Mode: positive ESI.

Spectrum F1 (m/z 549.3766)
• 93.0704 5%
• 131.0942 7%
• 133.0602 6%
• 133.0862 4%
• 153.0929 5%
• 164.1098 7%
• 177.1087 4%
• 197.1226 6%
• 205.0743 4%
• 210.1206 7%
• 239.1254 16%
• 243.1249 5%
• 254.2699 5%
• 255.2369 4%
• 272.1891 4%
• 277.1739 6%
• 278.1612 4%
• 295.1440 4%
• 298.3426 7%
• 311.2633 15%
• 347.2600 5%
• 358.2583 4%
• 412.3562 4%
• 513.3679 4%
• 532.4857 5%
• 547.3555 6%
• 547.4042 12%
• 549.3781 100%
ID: Fragments with one fitting formula: 93.0704 C7H9+. No formula scored well. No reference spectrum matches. RT 8.3 min.

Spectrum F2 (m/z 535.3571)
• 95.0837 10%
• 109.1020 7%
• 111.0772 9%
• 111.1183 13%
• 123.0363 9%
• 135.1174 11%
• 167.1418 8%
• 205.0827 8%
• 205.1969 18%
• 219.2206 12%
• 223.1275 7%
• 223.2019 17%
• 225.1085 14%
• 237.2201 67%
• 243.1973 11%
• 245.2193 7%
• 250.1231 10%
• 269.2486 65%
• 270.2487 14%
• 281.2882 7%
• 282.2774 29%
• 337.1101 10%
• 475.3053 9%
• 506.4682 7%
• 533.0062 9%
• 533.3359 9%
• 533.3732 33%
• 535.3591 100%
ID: Fragments with one fitting formula: 135.1174 C10H15+, 111.1183 C8H15+, 109.1020 C8H13+. No formula scored well. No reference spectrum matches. RT 8.1 min.

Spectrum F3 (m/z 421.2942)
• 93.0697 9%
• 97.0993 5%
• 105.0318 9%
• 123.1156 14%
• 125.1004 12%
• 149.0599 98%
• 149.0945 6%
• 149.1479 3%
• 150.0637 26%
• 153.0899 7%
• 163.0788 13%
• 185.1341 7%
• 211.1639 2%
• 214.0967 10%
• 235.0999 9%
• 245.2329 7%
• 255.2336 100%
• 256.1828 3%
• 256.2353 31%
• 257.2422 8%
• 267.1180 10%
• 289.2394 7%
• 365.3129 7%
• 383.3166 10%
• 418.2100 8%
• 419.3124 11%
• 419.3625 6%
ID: Ion formula probably C25H41O5+. (p = 0.60). RT 8.3 min.
Assigned peaks: 93.0697 = C7H9+; 149.0599 = C9H9O2+; 185.1341 = C14H17+; 255.2336 = C16H31O2+ (loss of C9H10O3); 289.2394 = C16H33O4+ (loss of C9H8O)

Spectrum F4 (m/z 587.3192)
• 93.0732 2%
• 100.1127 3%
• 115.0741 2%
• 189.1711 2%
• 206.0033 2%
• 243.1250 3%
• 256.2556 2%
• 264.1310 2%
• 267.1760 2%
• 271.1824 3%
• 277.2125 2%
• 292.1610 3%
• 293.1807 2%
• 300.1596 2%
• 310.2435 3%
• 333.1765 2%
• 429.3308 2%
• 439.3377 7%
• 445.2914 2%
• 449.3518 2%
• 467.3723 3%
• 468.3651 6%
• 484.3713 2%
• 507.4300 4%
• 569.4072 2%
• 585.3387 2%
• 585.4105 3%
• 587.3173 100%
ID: Fragments with one fitting formula: 100.1127 C6H14N+. No formula scored well. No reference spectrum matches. RT 8.0 min.

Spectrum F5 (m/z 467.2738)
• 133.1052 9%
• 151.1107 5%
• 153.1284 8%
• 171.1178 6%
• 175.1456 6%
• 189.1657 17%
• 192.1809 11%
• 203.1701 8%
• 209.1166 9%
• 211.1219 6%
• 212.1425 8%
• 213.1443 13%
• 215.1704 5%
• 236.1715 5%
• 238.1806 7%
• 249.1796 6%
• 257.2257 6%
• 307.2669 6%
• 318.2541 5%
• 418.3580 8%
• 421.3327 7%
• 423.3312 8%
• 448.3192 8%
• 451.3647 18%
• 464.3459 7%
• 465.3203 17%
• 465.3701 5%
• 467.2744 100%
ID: Fragments with one fitting formula: 171.1178 C13H15+, 153.1284 C10H17O+. No formula scored well. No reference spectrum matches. RT 8.1 min.

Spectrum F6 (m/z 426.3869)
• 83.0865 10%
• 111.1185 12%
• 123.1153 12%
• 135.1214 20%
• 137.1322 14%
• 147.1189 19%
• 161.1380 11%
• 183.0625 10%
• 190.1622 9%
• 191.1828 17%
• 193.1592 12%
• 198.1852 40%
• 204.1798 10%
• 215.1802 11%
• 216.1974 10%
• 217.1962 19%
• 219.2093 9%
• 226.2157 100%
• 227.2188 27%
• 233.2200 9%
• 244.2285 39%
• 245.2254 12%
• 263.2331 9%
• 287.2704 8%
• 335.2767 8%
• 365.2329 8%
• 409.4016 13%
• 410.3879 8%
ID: Fragments with one fitting formula: 83.0865 C6H11+. No formula scored well. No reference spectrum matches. RT 8.7 min.

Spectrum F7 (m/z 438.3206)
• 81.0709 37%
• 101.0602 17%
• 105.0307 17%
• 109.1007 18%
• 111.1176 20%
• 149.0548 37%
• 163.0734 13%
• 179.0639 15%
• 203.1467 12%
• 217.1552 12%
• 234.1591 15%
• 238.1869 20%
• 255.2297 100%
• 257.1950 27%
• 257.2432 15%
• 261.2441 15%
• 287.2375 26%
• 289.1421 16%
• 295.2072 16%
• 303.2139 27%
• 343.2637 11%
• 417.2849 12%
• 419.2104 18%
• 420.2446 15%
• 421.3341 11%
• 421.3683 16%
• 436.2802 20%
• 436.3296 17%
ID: Ion formula probably C25H44NO5+. RT 8.3 min.

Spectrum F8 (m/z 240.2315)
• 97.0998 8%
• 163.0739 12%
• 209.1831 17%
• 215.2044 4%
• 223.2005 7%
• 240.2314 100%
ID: Ion formula probably C15H30NO+. RT 7.9 min.

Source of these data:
Organism: Homo sapiens
Acquired on: maXis
Preparation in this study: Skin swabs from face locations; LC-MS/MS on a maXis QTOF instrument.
Time: day 1, 24 hours after first use
Treatment: Colgate facial cleanser
Material: facial skin swab
Project: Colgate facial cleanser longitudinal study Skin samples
